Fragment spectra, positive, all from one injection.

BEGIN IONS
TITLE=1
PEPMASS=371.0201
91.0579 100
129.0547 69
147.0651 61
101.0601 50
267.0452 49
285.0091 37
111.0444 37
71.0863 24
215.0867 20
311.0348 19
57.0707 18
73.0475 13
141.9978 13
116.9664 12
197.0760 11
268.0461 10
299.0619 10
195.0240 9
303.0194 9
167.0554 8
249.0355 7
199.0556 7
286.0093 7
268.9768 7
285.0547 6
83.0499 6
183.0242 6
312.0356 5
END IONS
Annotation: Low-mass fragments fit 129.0547 C6H9O3+, 111.0444 C6H7O2+, 101.0601 C5H9O2+, 83.0499 C5H7O+, 71.0863 C5H11+. It comes off at 432 s.

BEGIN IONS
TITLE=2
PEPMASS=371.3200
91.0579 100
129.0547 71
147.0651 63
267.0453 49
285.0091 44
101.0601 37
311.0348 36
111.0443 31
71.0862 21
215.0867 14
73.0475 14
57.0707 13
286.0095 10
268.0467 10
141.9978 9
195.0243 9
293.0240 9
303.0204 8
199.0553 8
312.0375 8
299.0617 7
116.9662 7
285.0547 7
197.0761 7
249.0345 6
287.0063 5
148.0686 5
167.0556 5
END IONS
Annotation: Low-mass fragments fit 129.0547 C6H9O3+, 111.0443 C6H7O2+, 101.0601 C5H9O2+, 71.0862 C5H11+. It comes off at 438 s.

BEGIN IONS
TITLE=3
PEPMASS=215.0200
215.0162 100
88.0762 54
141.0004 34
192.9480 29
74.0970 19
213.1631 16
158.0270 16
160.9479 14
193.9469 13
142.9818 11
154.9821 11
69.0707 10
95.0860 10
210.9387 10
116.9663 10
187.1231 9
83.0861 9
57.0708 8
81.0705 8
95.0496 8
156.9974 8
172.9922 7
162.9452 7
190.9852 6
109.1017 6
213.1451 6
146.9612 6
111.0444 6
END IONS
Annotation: Low-mass fragments fit 111.0444 C6H7O2+. It comes off at 445 s.

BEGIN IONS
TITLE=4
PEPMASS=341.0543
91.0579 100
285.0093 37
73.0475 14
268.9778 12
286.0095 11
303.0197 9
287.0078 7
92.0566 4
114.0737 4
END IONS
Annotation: Formula candidates: C12H13N4O6S+ 0.11. It comes off at 439 s.

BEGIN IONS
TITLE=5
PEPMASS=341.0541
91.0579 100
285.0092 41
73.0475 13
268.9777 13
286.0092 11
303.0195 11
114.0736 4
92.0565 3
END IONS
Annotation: Formula candidates: C12H13N4O6S+ 0.10. It comes off at 432 s.

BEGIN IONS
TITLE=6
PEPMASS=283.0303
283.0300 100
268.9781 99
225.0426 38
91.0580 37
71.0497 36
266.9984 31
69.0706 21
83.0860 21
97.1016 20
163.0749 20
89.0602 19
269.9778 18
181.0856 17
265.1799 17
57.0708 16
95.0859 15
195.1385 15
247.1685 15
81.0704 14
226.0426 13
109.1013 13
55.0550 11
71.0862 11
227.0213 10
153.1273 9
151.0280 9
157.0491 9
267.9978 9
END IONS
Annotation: Low-mass fragments fit 81.0704 C6H9+, 71.0862 C5H11+, 71.0497 C4H7O+, 69.0706 C5H9+, 55.0550 C4H7+. It comes off at 442 s.

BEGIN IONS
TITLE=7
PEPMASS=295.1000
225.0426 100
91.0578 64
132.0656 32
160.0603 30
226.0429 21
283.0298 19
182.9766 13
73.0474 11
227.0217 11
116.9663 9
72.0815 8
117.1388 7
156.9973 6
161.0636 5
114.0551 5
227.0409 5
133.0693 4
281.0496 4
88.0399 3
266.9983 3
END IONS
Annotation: Low-mass fragments fit 132.0656 C5H10NO3+, 72.0815 C4H10N+. It comes off at 436 s.

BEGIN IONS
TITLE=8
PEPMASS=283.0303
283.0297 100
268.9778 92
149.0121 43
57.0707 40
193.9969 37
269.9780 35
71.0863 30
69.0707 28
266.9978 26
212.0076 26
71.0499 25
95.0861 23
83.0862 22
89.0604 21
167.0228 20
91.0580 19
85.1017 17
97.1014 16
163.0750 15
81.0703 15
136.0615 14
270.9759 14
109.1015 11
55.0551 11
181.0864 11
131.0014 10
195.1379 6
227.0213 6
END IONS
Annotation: Low-mass fragments fit 81.0703 C6H9+, 71.0863 C5H11+, 71.0499 C4H7O+. It comes off at 443 s.

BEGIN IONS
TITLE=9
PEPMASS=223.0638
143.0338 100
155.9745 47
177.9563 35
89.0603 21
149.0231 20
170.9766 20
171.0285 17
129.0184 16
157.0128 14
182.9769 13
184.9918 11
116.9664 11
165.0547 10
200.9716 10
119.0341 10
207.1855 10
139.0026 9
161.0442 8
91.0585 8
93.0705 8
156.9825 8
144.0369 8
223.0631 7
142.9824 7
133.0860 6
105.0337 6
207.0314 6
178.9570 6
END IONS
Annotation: Low-mass fragments fit 133.0860 C6H13O3+, 119.0341 C4H7O4+, 93.0705 C7H9+, 89.0603 C4H9O2+. It comes off at 446 s.

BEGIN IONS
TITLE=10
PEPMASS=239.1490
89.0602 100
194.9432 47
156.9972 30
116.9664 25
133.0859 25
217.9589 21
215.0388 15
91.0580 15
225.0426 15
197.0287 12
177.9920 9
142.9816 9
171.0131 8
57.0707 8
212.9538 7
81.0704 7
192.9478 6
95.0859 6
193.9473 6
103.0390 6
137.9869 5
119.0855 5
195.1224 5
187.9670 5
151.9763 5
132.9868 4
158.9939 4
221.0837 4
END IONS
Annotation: Likely formula C10H22O6 ([M+H]+, ion C10H23O6+). Some main peaks are unassigned, so the spectrum may be mixed. It comes off at 447 s.

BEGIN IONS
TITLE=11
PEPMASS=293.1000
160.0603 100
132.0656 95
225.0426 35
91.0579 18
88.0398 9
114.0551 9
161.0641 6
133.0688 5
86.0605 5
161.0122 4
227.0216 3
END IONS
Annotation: Low-mass fragments fit 132.0656 C5H10NO3+, 114.0551 C5H8NO2+, 88.0398 C3H6NO2+, 86.0605 C4H8NO+. It comes off at 441 s.

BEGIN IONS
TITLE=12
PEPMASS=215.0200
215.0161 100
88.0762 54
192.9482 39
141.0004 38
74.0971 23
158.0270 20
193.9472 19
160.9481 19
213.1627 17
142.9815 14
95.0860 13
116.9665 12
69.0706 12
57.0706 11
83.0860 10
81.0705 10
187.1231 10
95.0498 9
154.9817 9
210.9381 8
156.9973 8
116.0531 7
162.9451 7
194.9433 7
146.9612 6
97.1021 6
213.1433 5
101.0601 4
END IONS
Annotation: Unknown. It comes off at 432 s.

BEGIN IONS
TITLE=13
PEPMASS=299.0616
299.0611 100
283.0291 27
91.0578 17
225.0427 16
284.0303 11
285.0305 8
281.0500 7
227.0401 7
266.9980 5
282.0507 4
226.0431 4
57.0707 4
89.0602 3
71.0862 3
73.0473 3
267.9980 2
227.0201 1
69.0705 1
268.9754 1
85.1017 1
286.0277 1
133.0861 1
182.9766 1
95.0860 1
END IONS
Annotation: Low-mass fragments fit 89.0602 C4H9O2+, 71.0862 C5H11+. It comes off at 433 s.

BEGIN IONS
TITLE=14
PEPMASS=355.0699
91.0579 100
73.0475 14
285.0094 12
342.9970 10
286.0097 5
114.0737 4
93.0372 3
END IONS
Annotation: Likely siloxane background ion. Confidence 0.95. It comes off at 439 s.

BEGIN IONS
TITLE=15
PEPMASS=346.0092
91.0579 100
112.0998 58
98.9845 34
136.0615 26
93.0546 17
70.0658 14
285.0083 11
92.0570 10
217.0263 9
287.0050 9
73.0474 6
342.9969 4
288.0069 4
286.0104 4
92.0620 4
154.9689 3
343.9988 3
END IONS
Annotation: Low-mass fragments fit 93.0546 C3H9O3+, 70.0658 C4H8N+. It comes off at 444 s.

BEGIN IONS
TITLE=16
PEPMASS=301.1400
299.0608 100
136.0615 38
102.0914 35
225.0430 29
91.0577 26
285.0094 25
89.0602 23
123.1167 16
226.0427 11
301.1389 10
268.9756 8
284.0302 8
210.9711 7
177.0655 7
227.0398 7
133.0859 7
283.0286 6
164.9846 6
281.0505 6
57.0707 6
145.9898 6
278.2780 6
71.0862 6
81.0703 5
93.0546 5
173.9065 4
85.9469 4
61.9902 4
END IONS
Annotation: Likely siloxane background ion. Confidence 0.95. It comes off at 440 s.

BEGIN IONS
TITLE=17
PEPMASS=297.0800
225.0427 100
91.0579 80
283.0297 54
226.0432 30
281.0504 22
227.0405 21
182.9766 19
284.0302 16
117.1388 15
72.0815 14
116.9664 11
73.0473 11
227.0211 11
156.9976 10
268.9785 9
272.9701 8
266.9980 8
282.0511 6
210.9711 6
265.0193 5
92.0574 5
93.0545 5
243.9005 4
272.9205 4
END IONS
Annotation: Low-mass fragments fit 72.0815 C4H10N+. It comes off at 442 s.

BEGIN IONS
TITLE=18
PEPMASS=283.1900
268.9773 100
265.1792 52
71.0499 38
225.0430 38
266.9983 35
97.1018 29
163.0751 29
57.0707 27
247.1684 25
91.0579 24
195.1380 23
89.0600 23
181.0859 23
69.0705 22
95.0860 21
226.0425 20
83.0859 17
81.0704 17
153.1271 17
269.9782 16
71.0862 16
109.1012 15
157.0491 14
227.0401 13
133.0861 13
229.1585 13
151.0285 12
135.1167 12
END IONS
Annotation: Likely formula C16H26O4 ([M+H]+, ion C16H27O4+). It comes off at 442 s.

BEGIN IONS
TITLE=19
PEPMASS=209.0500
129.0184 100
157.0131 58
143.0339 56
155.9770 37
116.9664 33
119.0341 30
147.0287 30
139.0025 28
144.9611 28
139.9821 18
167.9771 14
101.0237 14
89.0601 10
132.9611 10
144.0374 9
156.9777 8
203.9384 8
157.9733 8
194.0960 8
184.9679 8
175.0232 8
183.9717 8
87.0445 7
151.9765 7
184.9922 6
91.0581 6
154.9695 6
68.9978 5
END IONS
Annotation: Low-mass fragments fit 101.0237 C4H5O3+, 89.0601 C4H9O2+, 87.0445 C4H7O2+. It comes off at 440 s.

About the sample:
Sample origin: Theonella swinhoei
Acquired on: Q Exactive
Preparation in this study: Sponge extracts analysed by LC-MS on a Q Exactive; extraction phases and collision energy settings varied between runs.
Study design: Extracts of Theonella swinhoei (white chemotype) sponges from Israel and Japan were analysed by LC-MS to study production of theonellamide peptides. Runs cover whole sponge, separated cell fractions and different extraction or acquisition settings.
Study: Theonella swinhoei (white chemotype)
